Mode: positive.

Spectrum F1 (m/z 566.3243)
**+++ [above 25% of base peak]** 104.1077 [C5H14NO+], 507.2506 [C25H41NaO7P+ loss of C3H9N], 566.3187 [C28H50NNaO7P+ (precursor)]
**++ [5-25%]** 57.0678, 59.0484 [C3H7O+], 71.0490 [C4H7O+], 72.0880, 86.0968 [C5H12N+], 118.1254, 146.9828 [C2H5NaO4P+], 193.1144, 256.2643 [C16H34NO+], 383.2595 [C25H35O3+ loss of C3H15NNaO4P], 508.2524
**+ [below 5%]** 55.0414, 58.0644, 95.0886, 186.2190, 249.1059, 279.2150, 311.1637, 361.2720, 395.1252, 431.1862, 453.9804, 463.2151, 476.3116, 507.3905
-> Probably LPC 20:4, C28H50NO7P, as [M+Na]+. Estimated probability 0.85. Retention time: 17.2 min.

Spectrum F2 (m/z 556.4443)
**+++ [above 25% of base peak]** 89.0601 [C4H9O2+], 133.0868 [C6H13O3+], 177.1107, 371.2288 [C16H35O9+ loss of C12H27N]
**++ [5-25%]** 221.1366, 265.1670, 412.1989
**+ [below 5%]** 89.1011, 100.1100, 104.1107, 117.0915, 133.1255, 134.0870, 151.0995, 157.1357, 178.1233, 239.1490, 283.1724, 300.2814, 327.3542, 353.2186, 369.7746, 399.2623, 478.3423, 481.0883, 504.1367, 512.2801, 549.4905
-> Likely Octaethylene glycol monododecyl ether, CCCCCCCCCCCCOCCOCCOCCOCCOCCOCCOCCOCCO or a close isomer (C28H58O9, [M+NH4]+). Likely class: Organooxygen compounds. Estimated probability 0.73. Retention time: 17.3 min.
Ranked candidates for C28H58O9 [M+NH4]+: Octaethylene glycol monododecyl ether, CCCCCCCCCCCCOCCOCCOCCOCCOCCOCCOCCOCCO, p=0.73; not listed, p=0.27

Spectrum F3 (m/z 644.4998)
**+++ [above 25% of base peak]** 89.0597 [C4H9O2+], 133.0869 [C6H13O3+], 177.1131 [C8H17O4+], 459.2783 [C20H43O11+ loss of C12H27N], 483.3672
**++ [5-25%]** 57.0704 [C4H9+], 59.0726, 73.0286 [C3H5O2+], 85.1011 [C6H13+], 87.0450 [C4H7O2+], 104.1071, 131.0713 [C6H11O3+], 159.0822, 221.1387 [C10H21O5+], 313.3052, 315.2481, 388.1892, 478.3276, 481.7365, 484.3762, 497.3864 [C29H53O6+ loss of C3H17NO5]
**+ [below 5%]** 118.0995, 187.1507, 199.0964, 239.1532, 327.1995, 363.3344, 500.2642
-> Ion C32H70NO11+, likely [M+NH4]+ of C32H66O11; structure open. Likely class: Organooxygen compounds. This scan alone may not settle the call. Estimated probability 0.76. Retention time: 17.3 min.
Ranked candidates for C32H66O11 [M+NH4]+: CCCCCCCCCCCCOCCOCCOCCOCCOCCOCCOCCOCCOCCOCCO, p=0.30; CC(C)CC(C)CC(CC(C)C)OCCOCCOCCOCCOCCOCCOCCOCCOCCOCCO, p=0.05; CCCCCCCCCCC(C)OCCOCCOCCOCCOCCOCCOCCOCCOCCOCCO (in silico), p=0.03; not listed, p=0.62

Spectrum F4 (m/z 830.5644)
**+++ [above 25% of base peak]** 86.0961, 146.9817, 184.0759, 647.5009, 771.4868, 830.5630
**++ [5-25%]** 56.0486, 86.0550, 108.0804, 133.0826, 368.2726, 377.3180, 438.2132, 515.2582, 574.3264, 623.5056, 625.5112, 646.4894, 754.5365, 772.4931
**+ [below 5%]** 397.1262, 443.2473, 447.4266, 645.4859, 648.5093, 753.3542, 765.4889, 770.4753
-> Losses from the precursor: C3H9N to 771.4868. Retention time: 17.4 min.

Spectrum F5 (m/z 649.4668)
**+++ [above 25% of base peak]** 649.4673 [C36H66NaO8+ (precursor)]
**++ [5-25%]** 57.0699 [C4H9+], 483.3696 [C28H51O6+ loss of C8H15NaO2]
**+ [below 5%]** 146.9833, 184.0724 [C9H12O4+•], 185.0811 [C9H13O4+], 364.3336, 444.8142, 459.2443, 460.2534, 465.3394, 484.3704, 497.3914, 505.3508 [C28H50NaO6+ loss of C8H16O2], 519.3631, 520.0708, 547.1705, 560.7807, 577.1124, 590.3181
-> Ion C36H66NaO8+, likely [M+Na]+ of C36H66O8; structure open. This ion alone may not settle the call. Estimated probability 0.75. Retention time: 17.4 min.

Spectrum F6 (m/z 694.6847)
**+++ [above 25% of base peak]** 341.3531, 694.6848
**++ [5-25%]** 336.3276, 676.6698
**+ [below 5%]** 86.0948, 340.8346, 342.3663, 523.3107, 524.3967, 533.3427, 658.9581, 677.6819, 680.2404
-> Tentative formulas, best first: C43H88N3O3+ (score 0.50, explains 57%). If right, neutral C43H87N3O3, [M+H]+. If C43H88N3O3+: peaks explained: 676.6698 C43H86N3O2+, 341.3531 C21H45N2O+, 336.3276 C22H42NO+. Retention time: 17.5 min.

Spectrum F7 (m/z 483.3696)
**+++ [above 25% of base peak]** 57.0700 [C4H9+], 483.3698 [C28H51O6+ (precursor)]
**++ [5-25%]** 99.1151, 113.0964 [C7H13O+], 127.1139
**+ [below 5%]** 71.0864, 85.1004, 89.0628, 102.9603, 109.0985, 119.0554, 133.0869, 171.1031, 214.2463, 215.2644, 243.2871, 282.2654, 283.1696, 313.2704, 357.2593, 363.3318, 363.3599, 386.2050, 467.1052, 478.3179
-> Ion formula probably C28H51O6+. Possibly formed in the source. Estimated probability 0.81. Retention time: 17.5 min.

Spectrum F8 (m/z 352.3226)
**+++ [above 25% of base peak]** 57.0689, 81.0706 [C6H9+], 95.0865 [C7H11+], 109.1024, 123.1168 [C9H15+], 137.1330 [C10H17+], 335.2969 [C22H39O2+ loss of NH3]
**++ [5-25%]** 55.0543 [C4H7+], 67.0543 [C5H7+], 71.0841, 83.0852 [C6H11+], 97.0998, 105.0679, 111.1183, 121.1003, 125.0954 [C8H13O+], 131.0867 [C10H11+], 133.1020 [C10H13+], 141.1283 [C9H17O+], 159.1167 [C12H15+ loss of C10H27NO2], 161.1306, 179.1425 [C12H19O+ loss of C10H23NO], 181.1602, 187.1471, 191.1826, 233.1891, 237.2213 [C16H29O+ loss of C6H13NO], 289.2866
-> Ion C22H42NO2+, likely [M+NH4]+ of C22H38O2; structure open. Likely class: Fatty Acyls. Estimated probability 0.88. Retention time: 17.5 min.

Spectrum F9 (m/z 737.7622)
**+++ [above 25% of base peak]** 341.3536 [C21H45N2O+], 397.4175 [C25H53N2O+]
**++ [5-25%]** 184.0726, 342.3610
**+ [below 5%]** 57.0684, 74.0949, 120.9663, 186.2241, 237.2282, 341.9343, 342.0071, 398.4122, 478.3315, 502.3322, 559.4759, 571.4822, 597.4836, 671.5588, 695.4622, 720.5466
-> Ion formula probably C46H97N4O2+. This scan alone may not settle the call. Estimated probability 0.73. Retention time: 17.6 min.
Ranked candidates for C23H48N2O [2M+H]+: 1-decyl-3-dodecylurea, CCCCCCCCCCCCNC(=O)NCCCCCCCCCC, p=0.30; not listed, p=0.70

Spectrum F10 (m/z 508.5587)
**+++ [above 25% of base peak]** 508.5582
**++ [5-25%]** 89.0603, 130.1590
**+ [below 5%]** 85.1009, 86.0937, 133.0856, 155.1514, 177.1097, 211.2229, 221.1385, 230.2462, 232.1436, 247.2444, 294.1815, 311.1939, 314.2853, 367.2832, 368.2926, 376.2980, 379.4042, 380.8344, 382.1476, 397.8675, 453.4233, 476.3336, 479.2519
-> Unassigned. Retention time: 17.7 min.

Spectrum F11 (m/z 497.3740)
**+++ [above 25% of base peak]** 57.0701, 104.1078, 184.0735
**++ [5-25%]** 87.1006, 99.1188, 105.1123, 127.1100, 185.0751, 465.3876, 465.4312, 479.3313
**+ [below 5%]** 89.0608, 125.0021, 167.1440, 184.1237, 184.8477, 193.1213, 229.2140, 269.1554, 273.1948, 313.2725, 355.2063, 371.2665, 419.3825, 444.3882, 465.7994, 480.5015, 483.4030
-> Unassigned. Retention time: 17.7 min.

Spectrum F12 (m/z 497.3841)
**+++ [above 25% of base peak]** 57.0702 [C4H9+], 497.3841 [C29H53O6+ (precursor)]
**++ [5-25%]** 86.0973, 99.1174 [C7H15+], 104.1070, 184.0735 [C9H12O4+•]
**+ [below 5%]** 58.0729, 71.0742, 105.1108, 127.1112, 240.2407, 267.1650, 269.1701, 289.1459, 314.2787, 371.2799, 397.4184, 420.2589, 465.3905, 479.3317, 479.4998
-> Ion formula probably C29H53O6+. Possibly formed in the source. Estimated probability 0.66. Retention time: 17.7 min.

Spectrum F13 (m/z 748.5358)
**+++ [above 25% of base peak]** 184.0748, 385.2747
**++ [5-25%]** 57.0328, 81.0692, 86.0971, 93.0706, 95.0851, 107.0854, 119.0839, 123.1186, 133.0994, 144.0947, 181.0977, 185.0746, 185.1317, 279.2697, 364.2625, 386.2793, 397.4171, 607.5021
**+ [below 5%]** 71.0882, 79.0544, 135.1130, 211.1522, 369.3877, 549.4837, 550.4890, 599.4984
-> Unknown. Retention time: 17.7 min.

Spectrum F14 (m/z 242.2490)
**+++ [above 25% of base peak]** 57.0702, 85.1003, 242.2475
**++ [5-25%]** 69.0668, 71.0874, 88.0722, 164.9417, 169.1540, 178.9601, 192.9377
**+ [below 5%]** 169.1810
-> Ion formula probably C15H32NO+. This scan alone may not settle the call. Retention time: 17.7 min.

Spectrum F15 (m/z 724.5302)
**+++ [above 25% of base peak]** 361.2765
**++ [5-25%]** 60.0808 [C3H10N+], 67.0526, 69.0707 [C5H9+], 71.0838, 86.0947, 95.0843, 101.0590 [C5H9O2+], 105.0701 [C8H9+], 109.0614, 123.1176 [C9H15+], 128.1063 [C7H14NO+], 135.1163 [C10H15+], 158.1069, 163.1477 [C12H19+], 184.0779, 189.1619, 221.1398, 269.2261 [C20H29+], 364.2604 [C18H39NO4P+], 424.1951, 478.3323 [C24H49NO6P+], 497.3802, 502.3248, 666.4816, 679.4405, 686.9060, 690.9749
-> Ion C41H75NO7P+, likely [M+H]+ of C41H74NO7P; structure open. Estimated probability 0.96. Retention time: 17.8 min.

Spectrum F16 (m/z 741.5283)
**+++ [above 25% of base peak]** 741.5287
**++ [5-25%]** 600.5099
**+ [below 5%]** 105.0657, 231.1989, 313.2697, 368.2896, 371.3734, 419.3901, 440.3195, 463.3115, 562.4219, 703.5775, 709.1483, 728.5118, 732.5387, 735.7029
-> Losses from the precursor: C2H8NO4P to 600.5099. Retention time: 17.8 min.

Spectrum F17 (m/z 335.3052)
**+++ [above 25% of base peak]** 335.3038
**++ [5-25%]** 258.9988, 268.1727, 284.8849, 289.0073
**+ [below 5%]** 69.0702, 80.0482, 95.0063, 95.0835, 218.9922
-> Ion formula C19H40N2NaO+; adduct and structure open. This ion alone may not settle the call. Retention time: 17.9 min.

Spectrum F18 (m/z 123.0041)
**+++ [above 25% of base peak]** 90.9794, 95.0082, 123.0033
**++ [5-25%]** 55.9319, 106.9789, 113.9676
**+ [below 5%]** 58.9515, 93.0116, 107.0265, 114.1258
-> Likely inorganic or metal-containing ion. This scan alone may not settle the call. Estimated probability 0.78. Retention time: 18.0 min.

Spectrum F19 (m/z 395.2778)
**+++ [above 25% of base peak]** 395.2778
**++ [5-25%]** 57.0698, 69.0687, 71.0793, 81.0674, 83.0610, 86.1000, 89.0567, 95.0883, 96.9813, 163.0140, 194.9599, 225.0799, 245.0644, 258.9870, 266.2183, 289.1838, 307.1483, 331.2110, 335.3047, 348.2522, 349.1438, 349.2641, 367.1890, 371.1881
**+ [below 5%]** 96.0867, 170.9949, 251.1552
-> No confident match or formula. Retention time: 18.0 min.

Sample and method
Source: Mus musculus
Mass spectrometer: 6545 Q-TOF LC/MS
Study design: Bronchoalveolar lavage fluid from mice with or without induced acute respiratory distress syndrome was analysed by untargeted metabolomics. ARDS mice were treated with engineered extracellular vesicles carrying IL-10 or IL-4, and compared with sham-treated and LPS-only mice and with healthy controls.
Treatment: sham
Health: ARDS (acute respiratory distress syndrome)
Extract: chloroform-methanol-water (1:3:1)
Latitude and longitude as deposited: 40.00 N, 83.02 W
Material: bronchoalveolar lavage fluid
Project: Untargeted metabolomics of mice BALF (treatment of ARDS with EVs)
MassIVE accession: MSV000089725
